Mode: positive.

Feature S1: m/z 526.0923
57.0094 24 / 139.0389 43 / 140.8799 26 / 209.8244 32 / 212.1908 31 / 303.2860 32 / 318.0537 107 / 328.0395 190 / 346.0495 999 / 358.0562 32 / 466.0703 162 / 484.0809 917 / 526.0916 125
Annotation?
Neutral losses: C2H2O to 484.0809, C2H4O2 to 466.0703. Observed at 1.8 min.

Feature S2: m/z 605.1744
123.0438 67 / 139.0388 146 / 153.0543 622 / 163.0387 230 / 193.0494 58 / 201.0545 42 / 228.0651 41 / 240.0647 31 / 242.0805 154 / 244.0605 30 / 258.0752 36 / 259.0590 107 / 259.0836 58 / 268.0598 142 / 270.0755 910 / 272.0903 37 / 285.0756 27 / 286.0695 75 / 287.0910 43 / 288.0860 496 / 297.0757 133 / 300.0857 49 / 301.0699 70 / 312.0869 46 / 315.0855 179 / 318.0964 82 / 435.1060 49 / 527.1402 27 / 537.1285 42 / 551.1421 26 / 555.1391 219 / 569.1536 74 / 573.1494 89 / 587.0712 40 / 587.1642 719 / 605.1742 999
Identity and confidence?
Neutral losses: H2O to 587.1642. Low-mass fragments fit 153.0543 C8H9O3+, 139.0388 C7H7O3+, 123.0438 C7H7O2+. Ranked ion formulas (unconfirmed): C31H29N2O11+ (score 0.18, explains 97%). Observed at 1.9 min.

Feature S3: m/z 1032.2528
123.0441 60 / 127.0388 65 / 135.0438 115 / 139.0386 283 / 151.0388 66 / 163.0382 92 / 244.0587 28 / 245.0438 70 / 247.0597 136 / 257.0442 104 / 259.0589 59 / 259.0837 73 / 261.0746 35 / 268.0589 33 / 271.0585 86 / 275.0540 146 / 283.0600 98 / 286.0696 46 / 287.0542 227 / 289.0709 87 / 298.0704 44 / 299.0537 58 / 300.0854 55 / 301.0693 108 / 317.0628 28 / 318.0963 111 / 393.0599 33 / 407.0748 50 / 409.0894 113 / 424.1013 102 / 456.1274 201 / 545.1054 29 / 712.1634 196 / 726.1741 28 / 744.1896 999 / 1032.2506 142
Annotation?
Low-mass fragments fit 139.0386 C7H7O3+, 127.0388 C6H7O3+, 123.0441 C7H7O2+. Observed at 1.9 min.

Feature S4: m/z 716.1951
104.9145 28 / 123.0442 82 C7H7O2+ / 127.0393 53 C6H7O3+ / 135.0439 338 C8H7O2+ / 139.0387 778 C7H7O3+ / 151.0388 227 C8H7O3+ / 153.0541 55 C8H9O3+ / 163.0385 251 C9H7O3+ / 165.0196 32 / 179.0335 92 C9H7O4+ / 183.0438 51 C12H7O2+ / 232.0671 33 / 247.0605 69 C13H11O5+ / 257.0443 69 C14H9O5+ / 259.0583 72 / 261.0745 99 C14H13O5+ / 271.0601 212 C15H11O5+ / 273.0749 131 C15H13O5+ / 283.0592 62 C16H11O5+ / 287.0542 56 C15H11O6+ / 289.0699 308 C15H13O6+ / 290.1018 616 C15H16NO5+ / 375.0847 104 C22H15O6+ / 380.8441 40 / 393.0938 172 / 409.0902 55 C22H17O8+ / 410.1221 598 C22H20NO7+ / 411.1058 168 C22H19O8+ / 428.1334 999 C22H22NO8+ / 578.1678 125 / 698.1850 46 C37H32NO13+ / 716.2018 55 C37H34NO14+ (precursor)
Best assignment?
C37H34NO14+; most likely C37H33NO14 as [M+H]+. No structure assigned. (p = 0.71). Observed at 1.9 min.

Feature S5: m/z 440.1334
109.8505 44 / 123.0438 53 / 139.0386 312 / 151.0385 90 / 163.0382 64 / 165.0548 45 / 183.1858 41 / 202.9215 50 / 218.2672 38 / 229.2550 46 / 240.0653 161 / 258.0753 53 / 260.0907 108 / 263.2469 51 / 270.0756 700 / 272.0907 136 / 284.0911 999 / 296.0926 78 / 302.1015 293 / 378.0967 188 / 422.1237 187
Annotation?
Neutral losses: H2O to 422.1237. Ranked ion formulas (unconfirmed): C23H22NO8+ (score 0.81, explains 82%); C15H26N3O10S+ (score 0.16, explains 88%). Assuming C23H22NO8+: fragments: 422.1237 C23H20NO7+, 378.0967 C21H16NO6+, 302.1015 C16H16NO5+, 284.0911 C16H14NO4+, 272.0907 C15H14NO4+, 270.0756 C15H12NO4+, 260.0907 C14H14NO4+, 258.0753 C14H12NO4+, 240.0653 C14H10NO3+, 165.0548 C9H9O3+, 163.0382 C9H7O3+, 151.0385 C8H7O3+, 139.0386 C7H7O3+, 123.0438 C7H7O2+. Observed at 2.5 min.

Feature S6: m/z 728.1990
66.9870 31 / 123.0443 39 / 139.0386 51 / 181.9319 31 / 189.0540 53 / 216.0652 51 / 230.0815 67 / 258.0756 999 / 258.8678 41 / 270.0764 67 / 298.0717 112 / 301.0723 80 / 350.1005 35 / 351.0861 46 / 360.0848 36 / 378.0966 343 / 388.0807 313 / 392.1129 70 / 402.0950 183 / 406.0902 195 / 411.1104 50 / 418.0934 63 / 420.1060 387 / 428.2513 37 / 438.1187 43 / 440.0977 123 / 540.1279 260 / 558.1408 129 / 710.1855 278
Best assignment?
Low-mass fragments fit 139.0386 C7H7O3+. Ranked ion formulas (unconfirmed): C38H34NO14+ (score 0.30, explains 97%). Observed at 3.1 min.

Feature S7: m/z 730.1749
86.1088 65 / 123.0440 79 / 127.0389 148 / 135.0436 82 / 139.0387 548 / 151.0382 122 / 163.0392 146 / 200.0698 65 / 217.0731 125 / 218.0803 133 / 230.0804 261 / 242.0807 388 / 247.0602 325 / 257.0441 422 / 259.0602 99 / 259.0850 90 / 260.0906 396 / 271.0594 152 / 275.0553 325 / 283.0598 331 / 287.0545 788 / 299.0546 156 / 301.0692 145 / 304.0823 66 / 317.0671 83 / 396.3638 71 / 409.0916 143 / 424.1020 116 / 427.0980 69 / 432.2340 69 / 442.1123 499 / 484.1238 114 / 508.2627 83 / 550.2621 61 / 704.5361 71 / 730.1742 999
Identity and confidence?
Low-mass fragments fit 139.0387 C7H7O3+, 127.0389 C6H7O3+, 123.0440 C7H7O2+. Ranked ion formulas (unconfirmed): C37H32NO15+ (score 0.09, explains 100%). Observed at 3.3 min.

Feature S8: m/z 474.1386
139.0388 411 C7H7O3+ / 151.0390 53 C8H7O3+ / 163.0387 142 C9H7O3+ / 181.0491 33 C9H9O4+ / 195.0648 56 C10H11O4+ / 212.0913 29 C10H14NO4+ / 216.0656 72 C12H10NO3+ / 217.0498 55 C12H9O4+ / 222.0755 44 C11H12NO4+ / 230.0808 76 C13H12NO3+ / 240.0653 33 C14H10NO3+ / 241.0509 36 / 242.0811 61 C14H12NO3+ / 243.0633 29 / 256.0597 37 C14H10NO4+ / 257.0437 31 C14H9O5+ / 258.0765 109 C14H12NO4+ / 262.0710 77 C13H12NO5+ / 268.0603 43 C15H10NO4+ / 274.0702 79 C14H12NO5+ / 286.0699 60 C15H12NO5+ / 304.0812 90 C15H14NO6+ / 318.0964 70 C16H16NO6+ / 336.1070 181 C16H18NO7+ / 351.0847 45 C20H15O6+ / 369.0949 46 / 378.0947 43 C18H18O9+• / 380.1106 118 C18H20O9+• / 395.0754 35 C21H15O8+ / 398.1215 46 C21H20NO7+ / 406.0910 61 C22H16NO7+ / 420.1749 31 / 424.1027 103 C22H18NO8+ / 442.1109 181 / 456.1290 115 C23H22NO9+ / 474.1388 999 C23H24NO10+ (precursor)
Best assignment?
Ion formula probably C23H24NO10+. (p = 0.87). Observed at 3.3 min.

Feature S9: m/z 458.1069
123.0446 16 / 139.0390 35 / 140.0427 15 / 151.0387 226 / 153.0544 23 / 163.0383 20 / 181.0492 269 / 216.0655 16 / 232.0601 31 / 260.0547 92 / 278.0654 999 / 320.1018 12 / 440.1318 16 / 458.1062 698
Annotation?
Ranked ion formulas (unconfirmed): C14H24N3O12S+ (score 0.23, explains 93%). Observed at 3.3 min.

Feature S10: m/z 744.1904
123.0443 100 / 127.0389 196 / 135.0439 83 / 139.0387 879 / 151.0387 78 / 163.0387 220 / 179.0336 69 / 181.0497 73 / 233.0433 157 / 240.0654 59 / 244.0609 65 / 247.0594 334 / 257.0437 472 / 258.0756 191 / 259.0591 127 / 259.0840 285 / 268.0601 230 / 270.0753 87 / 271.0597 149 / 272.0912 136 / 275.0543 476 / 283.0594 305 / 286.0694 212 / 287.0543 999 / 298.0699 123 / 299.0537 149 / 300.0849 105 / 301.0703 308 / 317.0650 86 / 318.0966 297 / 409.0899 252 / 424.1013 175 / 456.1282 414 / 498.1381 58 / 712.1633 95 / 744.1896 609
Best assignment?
Low-mass fragments fit 139.0387 C7H7O3+, 127.0389 C6H7O3+, 123.0443 C7H7O2+. Ranked ion formulas (unconfirmed): C38H34NO15+ (score 0.17, explains 96%); C36H35NNaO15+ (score 0.09, explains 100%). Observed at 3.5 min.

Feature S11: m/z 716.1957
123.0440 89 C7H7O2+ / 127.0388 69 C6H7O3+ / 135.0438 448 C8H7O2+ / 139.0387 833 C7H7O3+ / 151.0387 214 C8H7O3+ / 163.0383 187 C9H7O3+ / 165.0546 27 / 167.0695 32 / 179.0333 52 C9H7O4+ / 231.0650 40 / 243.0645 37 / 247.0587 72 / 254.0810 28 / 257.0435 56 C14H9O5+ / 259.0593 123 C14H11O5+ / 260.0925 28 / 261.0752 147 C14H13O5+ / 270.0759 24 / 271.0597 250 C15H11O5+ / 272.0906 36 / 273.0758 159 C15H13O5+ / 283.0582 59 / 287.0543 73 C15H11O6+ / 289.0699 307 C15H13O6+ / 290.1015 647 C15H16NO5+ / 301.0723 26 / 338.9221 25 / 375.0848 107 C22H15O6+ / 383.1116 31 / 393.0959 186 C22H17O7+ / 409.0917 59 C22H17O8+ / 410.1223 642 C22H20NO7+ / 411.1063 192 C22H19O8+ / 428.1332 999 C22H22NO8+ / 546.1307 29 / 716.1957 30 C37H34NO14+ (precursor)
What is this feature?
C37H34NO14+; most likely C37H33NO14 as [M+H]+. No structure assigned. (p = 0.71). Observed at 3.5 min.

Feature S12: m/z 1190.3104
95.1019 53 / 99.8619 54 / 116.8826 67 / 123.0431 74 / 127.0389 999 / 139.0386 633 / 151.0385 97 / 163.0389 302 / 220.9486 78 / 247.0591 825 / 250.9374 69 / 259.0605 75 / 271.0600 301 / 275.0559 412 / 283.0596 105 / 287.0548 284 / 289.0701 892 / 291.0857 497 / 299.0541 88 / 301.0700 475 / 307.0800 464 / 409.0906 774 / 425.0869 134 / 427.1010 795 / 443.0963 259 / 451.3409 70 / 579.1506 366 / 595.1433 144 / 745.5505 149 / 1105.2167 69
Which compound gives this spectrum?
Low-mass fragments fit 139.0386 C7H7O3+, 127.0389 C6H7O3+. Observed at 3.5 min.

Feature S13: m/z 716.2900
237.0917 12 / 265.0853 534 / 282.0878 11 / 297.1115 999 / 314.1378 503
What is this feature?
Ranked ion formulas (unconfirmed): C36H46NO14+ (score 0.52, explains 100%). Assuming C36H46NO14+: fragments: 314.1378 C18H20NO4+, 297.1115 C18H17O4+, 265.0853 C17H13O3+. Observed at 3.7 min.

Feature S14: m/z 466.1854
91.0544 13 C7H7+ / 119.0491 7 C8H7O+ / 137.0595 159 C8H9O2+ / 176.0696 10 C10H10NO2+ / 197.7820 5 / 242.9460 5 / 298.1071 97 C17H16NO4+ / 329.8188 5 / 330.1328 143 C18H20NO5+ / 434.1594 103 C25H24NO6+ / 439.1364 5 / 452.0503 6 / 466.1852 999 C26H28NO7+ (precursor)
Which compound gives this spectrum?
Ion formula probably C26H28NO7+. (p = 0.75). Observed at 3.7 min.

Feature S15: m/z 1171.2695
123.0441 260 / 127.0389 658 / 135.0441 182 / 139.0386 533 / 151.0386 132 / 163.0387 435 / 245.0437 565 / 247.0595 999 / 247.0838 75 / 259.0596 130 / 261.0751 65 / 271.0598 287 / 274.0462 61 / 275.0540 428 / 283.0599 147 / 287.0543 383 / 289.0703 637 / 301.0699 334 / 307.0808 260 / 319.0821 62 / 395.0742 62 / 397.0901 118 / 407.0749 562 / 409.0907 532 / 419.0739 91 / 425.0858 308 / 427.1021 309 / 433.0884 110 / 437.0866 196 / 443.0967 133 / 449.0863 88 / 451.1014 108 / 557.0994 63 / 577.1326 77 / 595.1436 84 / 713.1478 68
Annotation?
Low-mass fragments fit 139.0386 C7H7O3+, 127.0389 C6H7O3+, 123.0441 C7H7O2+. Observed at 3.9 min.

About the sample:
Organism: Neolitsea sericea
Mass spectrometer: Orbitrap Fusion
Material: stem
Setting: botanical garden, adult live plants
Data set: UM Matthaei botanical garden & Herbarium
